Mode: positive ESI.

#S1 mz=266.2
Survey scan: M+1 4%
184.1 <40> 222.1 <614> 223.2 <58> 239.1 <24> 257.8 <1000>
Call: Likely multiply charged ion. Another ion of the same compound would help confirm this. Confidence 0.90. Retention time: 874 s. Energy setting: 35.

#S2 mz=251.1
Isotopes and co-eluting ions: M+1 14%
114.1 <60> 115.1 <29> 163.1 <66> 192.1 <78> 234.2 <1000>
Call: Tentative composition C13H19N2O3+. A better scan would help confirm this. Retention time: 888 s. Energy setting: 35.

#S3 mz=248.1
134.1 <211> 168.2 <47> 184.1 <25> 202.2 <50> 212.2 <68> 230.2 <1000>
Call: Tentative composition C11H22NO5+. A better scan would help confirm this. Retention time: 893 s. Energy setting: 35.

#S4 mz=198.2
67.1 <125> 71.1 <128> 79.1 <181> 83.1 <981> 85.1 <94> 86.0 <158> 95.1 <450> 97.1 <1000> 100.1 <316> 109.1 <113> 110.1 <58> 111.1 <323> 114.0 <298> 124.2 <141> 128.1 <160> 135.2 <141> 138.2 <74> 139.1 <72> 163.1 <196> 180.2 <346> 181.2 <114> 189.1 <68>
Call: Tentative composition C12H24NO+. Retention time: 911 s. Energy setting: 35.

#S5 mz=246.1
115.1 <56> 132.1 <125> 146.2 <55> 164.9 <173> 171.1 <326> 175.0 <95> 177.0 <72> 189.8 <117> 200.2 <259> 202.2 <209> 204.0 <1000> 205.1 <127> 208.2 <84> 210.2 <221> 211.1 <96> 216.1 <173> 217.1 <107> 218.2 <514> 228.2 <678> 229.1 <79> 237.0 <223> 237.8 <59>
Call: Tentative composition C13H16N3O2+. A better scan would help confirm this. Retention time: 982 s. Energy setting: 35.

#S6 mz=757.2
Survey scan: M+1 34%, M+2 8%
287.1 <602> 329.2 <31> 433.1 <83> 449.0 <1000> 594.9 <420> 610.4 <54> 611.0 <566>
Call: Ion formula C33H41O20+; adduct and structure open. A better scan would help confirm this. Retention time: 1032 s. Energy setting: 35.

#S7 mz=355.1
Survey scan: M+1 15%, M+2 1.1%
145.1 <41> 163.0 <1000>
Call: Ion formula C16H19O9+; adduct and structure open. A better scan would help confirm this. Retention time: 1066 s. Energy setting: 35.

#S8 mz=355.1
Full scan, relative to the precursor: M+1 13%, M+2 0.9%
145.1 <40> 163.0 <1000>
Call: [M+H]+ of C16H18O9; probably Chlorogenic Acid, O=C(C=Cc1ccc(O)c(O)c1)OC1CC(O)(C(=O)O)CC(O)C1O or a near isomer. A better scan would help confirm this. Confidence 0.81. Retention time: 1071 s. Energy setting: 35.
Chance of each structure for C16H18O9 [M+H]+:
- Chlorogenic Acid, O=C(C=Cc1ccc(O)c(O)c1)OC1CC(O)(C(=O)O)CC(O)C1O 0.43
- Cryptochlorogenic acid, O=C(C=Cc1ccc(O)c(O)c1)OC1C(O)CC(O)(C(=O)O)CC1O 0.10
- 1-Caffeoylquinic acid, O=C(C=Cc1ccc(O)c(O)c1)OC1(C(=O)O)CC(O)C(O)C(O)C1 0.08
- O=C(C=Cc1ccc(O)c(O)c1)OC1CC(O)C(C(=O)O)C(O)C1O 0.03
- O=C(C=Cc1ccc(O)c(O)c1)OC(=O)C1(O)CC(O)C(O)C(O)C1 0.03
- none of these 0.33

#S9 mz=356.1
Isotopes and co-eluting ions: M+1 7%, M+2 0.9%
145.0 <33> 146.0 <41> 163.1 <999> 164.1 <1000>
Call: [M+H]+ of C16H18O9; probably Chlorogenic Acid, O=C(C=Cc1ccc(O)c(O)c1)OC1CC(O)(C(=O)O)CC(O)C1O or a near isomer. What was isolated is the M+1 isotope of that ion. Confidence 0.78. Retention time: 1071 s. Energy setting: 35.

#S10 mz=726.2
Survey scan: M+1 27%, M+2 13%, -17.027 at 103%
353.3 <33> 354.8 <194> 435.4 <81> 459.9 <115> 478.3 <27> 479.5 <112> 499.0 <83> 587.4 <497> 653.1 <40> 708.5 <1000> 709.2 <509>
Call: Ion formula C32H40NO18+; adduct and structure open. Another ion of the same compound would help confirm this. Retention time: 1072 s. Energy setting: 35.

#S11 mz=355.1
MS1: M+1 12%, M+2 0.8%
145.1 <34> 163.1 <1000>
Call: Ion formula C16H19O9+; adduct and structure open. A better scan would help confirm this. Retention time: 1073 s. Energy setting: 35.

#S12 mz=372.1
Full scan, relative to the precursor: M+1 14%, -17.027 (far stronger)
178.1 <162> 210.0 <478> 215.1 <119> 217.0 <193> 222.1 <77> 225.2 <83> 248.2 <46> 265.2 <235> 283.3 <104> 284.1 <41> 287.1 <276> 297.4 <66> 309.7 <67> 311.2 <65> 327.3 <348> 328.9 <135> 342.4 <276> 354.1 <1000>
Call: Ion formula C16H22NO9+; adduct and structure open. Another ion of the same compound would help confirm this. Retention time: 1074 s. Energy setting: 35.

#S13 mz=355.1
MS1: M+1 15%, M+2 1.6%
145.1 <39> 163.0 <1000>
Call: [M+H]+ of C16H18O9; probably Chlorogenic Acid, O=C(C=Cc1ccc(O)c(O)c1)OC1CC(O)(C(=O)O)CC(O)C1O or a near isomer. A better scan would help confirm this. Confidence 0.81. Retention time: 1078 s. Energy setting: 35.
Chance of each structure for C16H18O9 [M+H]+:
- Chlorogenic Acid, O=C(C=Cc1ccc(O)c(O)c1)OC1CC(O)(C(=O)O)CC(O)C1O 0.43
- Cryptochlorogenic acid, O=C(C=Cc1ccc(O)c(O)c1)OC1C(O)CC(O)(C(=O)O)CC1O 0.10
- 1-Caffeoylquinic acid, O=C(C=Cc1ccc(O)c(O)c1)OC1(C(=O)O)CC(O)C(O)C(O)C1 0.08
- O=C(C=Cc1ccc(O)c(O)c1)OC1CC(O)C(C(=O)O)C(O)C1O 0.03
- O=C(C=Cc1ccc(O)c(O)c1)OC(=O)C1(O)CC(O)C(O)C(O)C1 0.03
- none of these 0.33

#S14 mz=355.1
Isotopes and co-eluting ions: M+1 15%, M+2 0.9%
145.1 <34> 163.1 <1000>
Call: [M+H]+ of C16H18O9; probably Chlorogenic Acid, O=C(C=Cc1ccc(O)c(O)c1)OC1CC(O)(C(=O)O)CC(O)C1O or a near isomer. A better scan would help confirm this. Confidence 0.81. Retention time: 1081 s. Energy setting: 35.
Chance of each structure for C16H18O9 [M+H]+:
- Chlorogenic Acid, O=C(C=Cc1ccc(O)c(O)c1)OC1CC(O)(C(=O)O)CC(O)C1O 0.43
- Cryptochlorogenic acid, O=C(C=Cc1ccc(O)c(O)c1)OC1C(O)CC(O)(C(=O)O)CC1O 0.10
- 1-Caffeoylquinic acid, O=C(C=Cc1ccc(O)c(O)c1)OC1(C(=O)O)CC(O)C(O)C(O)C1 0.08
- O=C(C=Cc1ccc(O)c(O)c1)OC1CC(O)C(C(=O)O)C(O)C1O 0.03
- O=C(C=Cc1ccc(O)c(O)c1)OC(=O)C1(O)CC(O)C(O)C(O)C1 0.03
- none of these 0.33

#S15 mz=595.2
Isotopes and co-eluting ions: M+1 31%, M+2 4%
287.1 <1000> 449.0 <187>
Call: Tentative composition C27H31O15+. A better scan would help confirm this. Confidence 0.88. Retention time: 1266 s. Energy setting: 35.
Chance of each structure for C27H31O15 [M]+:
- Cyanidin-3-O-rutinoside, CC1OC(OCC2OC(Oc3cc4c(O)cc(O)cc4[o+]c3-c3ccc(O)c(O)c3)C(O)C(O)C2O)C(O)C(O)C1O 0.26
- none of these 0.74

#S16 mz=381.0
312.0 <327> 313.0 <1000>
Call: Likely inorganic or metal-containing ion. A better scan would help confirm this. Confidence 0.78. Retention time: 1450 s. Energy setting: 35.

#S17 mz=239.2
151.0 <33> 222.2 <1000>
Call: Tentative composition C14H27N2O+. A better scan would help confirm this. Retention time: 1456 s. Energy setting: 35.

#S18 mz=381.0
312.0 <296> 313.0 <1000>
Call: Likely inorganic or metal-containing ion. A better scan would help confirm this. Confidence 0.78. Retention time: 1464 s. Energy setting: 35.

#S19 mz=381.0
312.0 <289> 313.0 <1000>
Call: Likely inorganic or metal-containing ion. A better scan would help confirm this. Confidence 0.78. Retention time: 1467 s. Energy setting: 35.

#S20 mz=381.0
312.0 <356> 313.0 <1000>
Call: Likely inorganic or metal-containing ion. A better scan would help confirm this. Confidence 0.78. Retention time: 1469 s. Energy setting: 35.

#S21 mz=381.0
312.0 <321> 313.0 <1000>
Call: Likely inorganic or metal-containing ion. A better scan would help confirm this. Confidence 0.78. Retention time: 1473 s. Energy setting: 35.

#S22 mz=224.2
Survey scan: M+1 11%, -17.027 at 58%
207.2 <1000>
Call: Tentative composition C10H26NO4+. Another ion of the same compound would help confirm this. Retention time: 1502 s. Energy setting: 35.

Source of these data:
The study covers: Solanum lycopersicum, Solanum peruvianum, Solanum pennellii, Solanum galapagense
Acquired on: LTQ-FT (Thermo Fisher Scientific)
Sample metadata: organism: Solanum galapagense; cultivar: LA1408; tissue: fruit
Data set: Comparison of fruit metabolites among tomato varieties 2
